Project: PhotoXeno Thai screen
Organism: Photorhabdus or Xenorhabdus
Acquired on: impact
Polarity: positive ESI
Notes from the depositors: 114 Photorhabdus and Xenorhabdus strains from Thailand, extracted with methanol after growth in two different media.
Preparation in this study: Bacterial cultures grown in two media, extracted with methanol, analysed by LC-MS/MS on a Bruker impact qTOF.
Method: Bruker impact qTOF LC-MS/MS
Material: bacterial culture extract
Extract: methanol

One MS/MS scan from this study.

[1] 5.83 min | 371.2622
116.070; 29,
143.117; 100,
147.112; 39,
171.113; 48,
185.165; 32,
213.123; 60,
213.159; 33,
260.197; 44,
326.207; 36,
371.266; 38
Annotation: Tentative composition C23H35N2O2+. This scan alone may not settle the call. Estimated probability 0.67.
Fragment ions: 371.266 C23H35N2O2+ precursor; 326.207 C21H28NO2+ (C2H7N lost); 260.197 C17H26NO+; 213.159 C11H21N2O2+; 185.165 C10H21N2O+; 171.113 C8H15N2O2+; 147.112 C6H15N2O2+; 143.117 C7H15N2O+; 116.070 C5H10NO2+
